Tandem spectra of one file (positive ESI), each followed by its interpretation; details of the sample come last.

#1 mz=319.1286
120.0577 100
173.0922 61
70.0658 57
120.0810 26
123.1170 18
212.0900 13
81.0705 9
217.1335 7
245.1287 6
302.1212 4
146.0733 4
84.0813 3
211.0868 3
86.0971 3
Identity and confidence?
Ion formula probably C16H19N2O5+. This ion alone may not settle the call. It comes off at 459 s.
Annotated peaks: 245.1287 = C14H17N2O2+ loss of C2H2O3; 217.1335 = C13H17N2O+ loss of C3H2O4; 173.0922 = C7H13N2O3+ loss of C9H6O2; 123.1170 = C9H15+ loss of C7H4N2O5; 120.0810 = C8H10N+ loss of C8H9NO5; 120.0577 = C8H8O+•; 81.0705 = C6H9+; 70.0658 = C4H8N+

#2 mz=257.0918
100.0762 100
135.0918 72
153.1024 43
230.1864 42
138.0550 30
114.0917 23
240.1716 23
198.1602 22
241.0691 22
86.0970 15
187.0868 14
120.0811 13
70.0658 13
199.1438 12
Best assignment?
Ranked ion formulas (unconfirmed): C14H13N2O3+ (score 0.91, explains 54%). Top candidate: [M+H]+ of C14H12N2O3. If C14H13N2O3+: fragments: 187.0868 C11H11N2O+, 138.0550 C7H8NO2+, 120.0811 C8H10N+, 70.0658 C4H8N+. It comes off at 463 s.

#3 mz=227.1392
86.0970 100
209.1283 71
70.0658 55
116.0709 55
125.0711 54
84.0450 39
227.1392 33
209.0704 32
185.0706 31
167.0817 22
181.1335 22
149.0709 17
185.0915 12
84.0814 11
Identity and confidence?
C11H19N2O3+; most likely C11H18N2O3 as [M+H]+. No structure assigned. It comes off at 468 s.
Annotated peaks: 227.1392 = C11H19N2O3+ (precursor); 209.1283 = C11H17N2O2+ loss of H2O; 185.0915 = C8H13N2O3+ loss of C3H6; 181.1335 = C10H17N2O+ loss of CH2O2; 167.0817 = C8H11N2O2+ loss of C3H8O; 149.0709 = C8H9N2O+ loss of C3H10O2; 125.0711 = C6H9N2O+ loss of C5H10O2; 116.0709 = C5H10NO2+ loss of C6H9NO; 86.0970 = C5H12N+ loss of C6H7NO3; 84.0814 = C5H10N+ loss of C6H9NO3; 84.0450 = C4H6NO+ loss of C7H13NO2; 70.0658 = C4H8N+ loss of C7H11NO3

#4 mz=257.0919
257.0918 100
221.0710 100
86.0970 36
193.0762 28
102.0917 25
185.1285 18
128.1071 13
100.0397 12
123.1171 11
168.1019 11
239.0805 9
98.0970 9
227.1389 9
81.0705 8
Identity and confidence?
Ion formula probably C14H13N2O3+. It comes off at 457 s.
Annotated peaks: 257.0918 = C14H13N2O3+ (precursor); 221.0710 = C14H9N2O+ loss of 2 H2O; 193.0762 = C13H9N2+ loss of CH2O2 + H2O; 100.0397 = C4H6NO2+ loss of C10H7NO; 81.0705 = C6H9+ loss of C8H4N2O3

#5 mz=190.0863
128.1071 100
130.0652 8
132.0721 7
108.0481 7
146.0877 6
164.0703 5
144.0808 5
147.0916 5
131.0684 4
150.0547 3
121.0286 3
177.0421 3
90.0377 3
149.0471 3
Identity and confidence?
Ion formula probably C11H12NO2+. Some main peaks are unassigned, so the spectrum may be mixed. It comes off at 473 s.

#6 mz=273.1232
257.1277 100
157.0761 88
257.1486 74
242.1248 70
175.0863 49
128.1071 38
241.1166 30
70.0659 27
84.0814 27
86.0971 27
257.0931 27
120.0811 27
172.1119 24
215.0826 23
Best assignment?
C15H17N2O3+; most likely C15H16N2O3 as [M+H]+. No structure assigned. A better scan would help confirm this. It comes off at 473 s.
Chance of each structure for C15H16N2O3 [M+H]+: 4-(9H-Pyrido[3,4-b]indol-1-yl)-1,2,4-butanetriol, OCC(O)CC(O)c1nccc2c1[nH]c1ccccc12: 8%; OCC(O)C(O)Cc1nccc2c1[nH]c1ccccc12 (in silico): 3%; something else: 89%
Annotated peaks: 257.0931 = C14H13N2O3+ loss of CH4; 215.0826 = C12H11N2O2+ loss of C3H6O; 175.0863 = C10H11N2O+ loss of C5H6O2; 172.1119 = C12H14N+ loss of C3H3NO3; 157.0761 = C10H9N2+ loss of C5H8O3; 120.0811 = C8H10N+ loss of C7H7NO3; 86.0971 = C5H12N+ loss of C10H5NO3; 84.0814 = C5H10N+ loss of C10H7NO3; 70.0659 = C4H8N+

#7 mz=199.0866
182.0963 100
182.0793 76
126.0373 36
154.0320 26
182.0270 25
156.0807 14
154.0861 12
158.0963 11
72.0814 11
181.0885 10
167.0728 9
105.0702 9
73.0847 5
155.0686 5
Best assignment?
The ion is C12H11N2O+. A better scan would help confirm this. Some main peaks are unassigned, so the spectrum may be mixed. It comes off at 475 s.

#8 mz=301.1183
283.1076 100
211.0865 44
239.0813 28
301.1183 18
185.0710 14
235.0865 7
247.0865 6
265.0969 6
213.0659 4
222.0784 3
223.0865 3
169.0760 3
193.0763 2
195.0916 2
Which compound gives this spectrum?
[M+H]+ of C16H16N2O4; best candidate, uncertain: 3,4,5-trihydroxy-1-(9H-pyrido[3,4-b]indol-1-yl)pentan-1-one, O=C(CC(O)C(O)CO)c1nccc2c1[nH]c1ccccc12. Likely class: Harmala alkaloids. It comes off at 469 s.
Chance of each structure for C16H16N2O4 [M+H]+: 3,4,5-trihydroxy-1-(9H-pyrido[3,4-b]indol-1-yl)pentan-1-one, O=C(CC(O)C(O)CO)c1nccc2c1[nH]c1ccccc12: 64%; 3,4,5-trihydroxy-2-(9H-pyrido[3,4-b]indol-1-yl)pentanal, O=CC(c1nccc2c1[nH]c1ccccc12)C(O)C(O)CO: 3%; something else: 33%
Annotated peaks: 301.1183 = C16H17N2O4+ (precursor); 283.1076 = C16H15N2O3+ loss of H2O; 265.0969 = C16H13N2O2+ loss of 2 H2O; 247.0865 = C16H11N2O+ loss of 3 H2O; 239.0813 = C14H11N2O2+ loss of C2H6O2; 235.0865 = C15H11N2O+ loss of CH6O3; 211.0865 = C13H11N2O+ loss of C3H6O3; 185.0710 = C11H9N2O+ loss of C5H8O3

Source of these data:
Organism or sample type: Streptomyces scabiei
Mass spectrometer: Q Exactive
Genotype: wild type
Extract: ethyl acetate
Strain: 87.22
Medium: modified MYM agar
Title: Streptomyces scabiei 87.22 MYMm/YMSm/OBA positive and negative ionization mode
MassIVE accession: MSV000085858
